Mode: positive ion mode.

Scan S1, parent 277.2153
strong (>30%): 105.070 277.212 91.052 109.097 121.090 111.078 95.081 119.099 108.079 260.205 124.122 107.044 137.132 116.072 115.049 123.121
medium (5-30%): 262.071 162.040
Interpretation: Ion formula probably C18H29O2+. Another ion of the same compound would help confirm this. Much of the strong signal is not assigned to this ion. Eluted at 18.9 min.

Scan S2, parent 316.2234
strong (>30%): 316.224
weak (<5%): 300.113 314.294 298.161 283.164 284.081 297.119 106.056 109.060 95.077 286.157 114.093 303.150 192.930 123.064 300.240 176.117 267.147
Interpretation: Ion formula probably C18H31NNaO2+. Another ion of the same compound would help confirm this. Eluted at 18.9 min.

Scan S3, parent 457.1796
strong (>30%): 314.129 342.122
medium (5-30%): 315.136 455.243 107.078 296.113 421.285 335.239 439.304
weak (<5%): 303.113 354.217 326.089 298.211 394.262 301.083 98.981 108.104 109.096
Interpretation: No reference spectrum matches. Candidate ion formulas, none certain: C22H31ClKN4O2+ 0.52. The first would be C22H31ClN4O2 as [M+K]+. If C22H31ClKN4O2+: fragment formulas: 354.217 C21H28N3O2+, 342.122 C20H21ClNO2+, 335.239 C18H31N4O2+. Eluted at 18.9 min.

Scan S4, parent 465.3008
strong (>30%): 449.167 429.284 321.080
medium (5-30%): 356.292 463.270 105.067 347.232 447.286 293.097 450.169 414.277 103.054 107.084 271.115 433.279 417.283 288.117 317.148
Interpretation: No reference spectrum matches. Formula: undetermined. Losses from the precursor: H2O to 447.286. Eluted at 19.0 min.

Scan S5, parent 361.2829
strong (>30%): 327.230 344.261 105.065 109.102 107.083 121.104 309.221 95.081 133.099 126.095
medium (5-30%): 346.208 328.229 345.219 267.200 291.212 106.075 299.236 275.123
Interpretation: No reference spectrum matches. Candidate ion formulas, none certain: C22H37N2O2+ 0.48. Low-mass fragments fit 109.102 C8H13+. Eluted at 19.0 min.

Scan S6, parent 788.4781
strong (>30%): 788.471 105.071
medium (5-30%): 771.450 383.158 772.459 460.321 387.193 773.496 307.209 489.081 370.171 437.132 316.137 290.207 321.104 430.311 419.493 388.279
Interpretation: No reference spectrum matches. Formula: undetermined. Losses from the precursor: NH3 to 771.450. Eluted at 19.2 min.

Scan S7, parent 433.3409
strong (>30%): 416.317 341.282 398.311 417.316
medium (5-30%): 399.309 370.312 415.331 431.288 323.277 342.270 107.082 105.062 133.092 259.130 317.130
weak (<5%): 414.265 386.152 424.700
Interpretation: Ion formula probably C26H45N2O3+. (p = 0.80). Eluted at 19.3 min.
Fragment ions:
416.317 C26H42NO3+ (NH3 lost)
415.331 C26H43N2O2+ (H2O lost)
370.312 C25H40NO+ (CH5NO2 lost)
107.082 C3H11N2O2+

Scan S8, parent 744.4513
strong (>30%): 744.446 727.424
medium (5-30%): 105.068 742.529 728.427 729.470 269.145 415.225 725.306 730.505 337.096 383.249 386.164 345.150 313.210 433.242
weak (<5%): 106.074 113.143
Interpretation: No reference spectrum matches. Formula: undetermined. Losses from the precursor: NH3 to 727.424. Eluted at 19.3 min.

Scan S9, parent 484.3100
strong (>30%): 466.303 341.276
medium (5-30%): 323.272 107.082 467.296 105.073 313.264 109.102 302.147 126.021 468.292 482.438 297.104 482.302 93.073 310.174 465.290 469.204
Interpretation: Ion formula C26H46NO5S+; adduct and structure open. Eluted at 19.6 min.

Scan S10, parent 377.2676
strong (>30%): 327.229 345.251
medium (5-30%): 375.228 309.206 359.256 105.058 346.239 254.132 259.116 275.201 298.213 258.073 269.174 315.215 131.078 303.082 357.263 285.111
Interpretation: Ion formula probably C23H37O4+. Much of the strong signal is not assigned to this ion. Eluted at 19.7 min.

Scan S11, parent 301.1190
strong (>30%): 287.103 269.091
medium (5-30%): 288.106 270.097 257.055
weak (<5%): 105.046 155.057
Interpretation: Ion formula probably C16H17N2O4+. (p = 0.63). Eluted at 20.1 min.
Fragment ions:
287.103 C15H15N2O4+ (CH2 lost)
269.091 C15H13N2O3+ (CH4O lost)
257.055 C13H9N2O4+ (C3H8 lost)

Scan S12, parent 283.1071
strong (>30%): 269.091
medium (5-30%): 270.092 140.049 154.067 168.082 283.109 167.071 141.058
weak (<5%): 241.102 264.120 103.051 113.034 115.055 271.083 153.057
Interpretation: Ion formula probably C16H15N2O3+. (p = 0.52). Eluted at 20.1 min.
Fragment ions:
283.109 C16H15N2O3+ precursor
269.091 C15H13N2O3+ (CH2 lost)
168.082 C12H10N+ (C4H5NO3 lost)
167.071 C9H11O3+ (C7H4N2 lost)
140.049 C10H6N+ (C6H9NO3 lost)

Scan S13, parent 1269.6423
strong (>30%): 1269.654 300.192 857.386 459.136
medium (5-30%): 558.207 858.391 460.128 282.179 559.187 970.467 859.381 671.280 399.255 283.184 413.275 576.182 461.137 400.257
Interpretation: [M+H]+ of C63H88N12O16; a weak lead is Cactinomycin, CCC(C)C1NC(=O)C(NC(=O)c2c3nc4c(C(=O)NC5C(=O)NC(C(C)C)C(=O)N6CCCC6C(=O)N(C)CC(=O)N(C)C(C(C)C)C(=O)OC5C)ccc(C)c4oc-3c(C)c(=O)c2N)C(C)OC(=O)C(C(C)C)N(C)C(=O)CN(C)C(=O)C2CCCN2C1=O or something close to it. Class: Peptidomimetics. (p = 0.51). Eluted at 20.2 min.

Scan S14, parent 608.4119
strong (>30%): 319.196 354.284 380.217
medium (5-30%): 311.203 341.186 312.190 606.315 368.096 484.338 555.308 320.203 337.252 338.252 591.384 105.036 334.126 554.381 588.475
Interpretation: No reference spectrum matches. Formula: undetermined. Losses from the precursor: NH3 to 591.384, 3 H2O to 554.381. Eluted at 20.2 min.

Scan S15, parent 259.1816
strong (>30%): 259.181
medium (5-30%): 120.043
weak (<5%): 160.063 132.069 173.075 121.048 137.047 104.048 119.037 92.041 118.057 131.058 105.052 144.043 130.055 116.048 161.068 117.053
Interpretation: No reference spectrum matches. Candidate ion formulas, none certain: C16H23N2O+ 0.73. The first would be C16H22N2O as [M+H]+. If C16H23N2O+: fragments: 144.043 C9H6NO+, 131.058 C8H7N2+, 120.043 C7H6NO+, 116.048 C8H6N+, 104.048 C7H6N+. Eluted at 20.3 min.

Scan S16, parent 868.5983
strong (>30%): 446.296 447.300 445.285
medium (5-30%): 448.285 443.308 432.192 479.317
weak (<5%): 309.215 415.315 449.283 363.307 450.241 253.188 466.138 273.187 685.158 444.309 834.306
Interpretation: Ion formula probably C50H84NaO10+. What was isolated is the M+1 isotope of that ion. (p = 0.74). Eluted at 20.4 min.

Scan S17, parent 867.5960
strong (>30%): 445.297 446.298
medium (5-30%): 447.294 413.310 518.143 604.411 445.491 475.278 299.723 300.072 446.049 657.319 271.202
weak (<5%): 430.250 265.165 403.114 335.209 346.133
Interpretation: Ion formula probably C50H84NaO10+. (p = 0.87). Eluted at 20.5 min.
Fragment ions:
445.297 C27H41O5+
265.165 C12H25O6+

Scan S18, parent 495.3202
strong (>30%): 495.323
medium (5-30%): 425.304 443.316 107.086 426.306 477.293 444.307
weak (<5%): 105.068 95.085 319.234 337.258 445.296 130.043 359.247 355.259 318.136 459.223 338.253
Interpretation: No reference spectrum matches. Formula: undetermined. Low-mass fragments fit 107.086 C8H11+. Eluted at 20.5 min.

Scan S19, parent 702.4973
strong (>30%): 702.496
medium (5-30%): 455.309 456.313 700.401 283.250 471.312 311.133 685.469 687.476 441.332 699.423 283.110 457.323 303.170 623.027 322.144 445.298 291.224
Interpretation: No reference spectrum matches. Formula: undetermined. Losses from the precursor: NH3 to 685.469. Eluted at 20.6 min.

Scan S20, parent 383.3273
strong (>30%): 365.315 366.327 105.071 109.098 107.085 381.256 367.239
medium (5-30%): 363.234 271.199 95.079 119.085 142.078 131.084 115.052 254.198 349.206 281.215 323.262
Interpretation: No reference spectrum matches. Candidate ion formulas, none certain: C27H43O+ 0.39. Losses from the precursor: H2O to 365.315. Eluted at 20.6 min.

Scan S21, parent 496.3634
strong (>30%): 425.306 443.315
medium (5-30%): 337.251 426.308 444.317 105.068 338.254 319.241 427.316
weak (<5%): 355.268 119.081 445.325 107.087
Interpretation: Ion formula probably C28H50NO6+. (p = 0.51). Eluted at 20.6 min.
Fragment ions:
443.315 C28H43O4+ (2 H2O + NH3 lost)
425.306 C28H41O3+ (H9NO3 lost)
105.068 C8H9+

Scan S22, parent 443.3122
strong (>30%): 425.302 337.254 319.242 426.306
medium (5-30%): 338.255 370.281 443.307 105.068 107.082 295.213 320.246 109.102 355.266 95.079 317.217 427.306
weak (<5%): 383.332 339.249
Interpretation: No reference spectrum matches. Formula: undetermined. Losses from the precursor: H2O to 425.302. Low-mass fragments fit 109.102 C8H13+. Eluted at 20.6 min.

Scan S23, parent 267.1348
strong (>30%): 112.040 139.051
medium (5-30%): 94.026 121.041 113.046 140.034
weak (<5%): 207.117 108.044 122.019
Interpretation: Ion C13H19N2O4+, likely [M+H]+ of C13H18N2O4; structure open. (p = 0.84). Eluted at 20.7 min.
Fragment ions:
140.034 C6H6NO3+ (C7H13NO lost)
139.051 C6H7N2O2+ (C7H12O2 lost)
121.041 C6H5N2O+ (C7H14O3 lost)
112.040 C5H6NO2+ (C8H13NO2 lost)
108.044 C6H6NO+ (C7H13NO3 lost)

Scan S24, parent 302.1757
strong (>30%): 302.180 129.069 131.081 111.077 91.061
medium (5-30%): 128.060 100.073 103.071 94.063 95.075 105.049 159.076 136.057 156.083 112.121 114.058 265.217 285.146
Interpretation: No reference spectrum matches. Formula: undetermined. Losses from the precursor: NH3 to 285.146. Eluted at 20.7 min.

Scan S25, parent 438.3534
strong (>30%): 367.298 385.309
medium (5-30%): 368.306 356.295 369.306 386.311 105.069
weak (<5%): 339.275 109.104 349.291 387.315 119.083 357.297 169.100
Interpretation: Ion C26H48NO4+, likely [M+NH4]+ of C26H44O4; structure open. Class: Steroids and steroid derivatives. (p = 0.88). Eluted at 20.8 min.
Fragment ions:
385.309 C26H41O2+ (2 H2O + NH3 lost)
367.298 C26H39O+ (H9NO3 lost)
356.295 C24H38NO+ (C2H10O3 lost)
349.291 C26H37+ (H11NO4 lost)
119.083 C9H11+
105.069 C8H9+
Structure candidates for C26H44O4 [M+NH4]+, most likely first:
CCC(=O)CCC(C)C1CCC2C3C(O)CC4CC(O)CCC4(C)C3CC(O)C12C 18%
CC(CCCC(C)(C)O)C1CCC2C(=CC=C3CC(O)C(O)C(O)C3)CCCC21C 3%
none of these 79%

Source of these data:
Sample origin: Bacteria (unidentified marine isolate)
MS platform: micrOTOF-Q II
Study design: Marine bacteria isolates were grown in A1 liquid medium and extracted with ethyl acetate for molecular networking. Isolates are annotated with insecticidal and cytotoxic activity and origin.
Method: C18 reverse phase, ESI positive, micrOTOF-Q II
Insecticidal activity class: C
Extract: ethyl acetate
Material: bacterial culture extract
Medium: A1 liquid medium
Study: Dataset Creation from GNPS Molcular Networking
Keywords: Marine, Bacteria
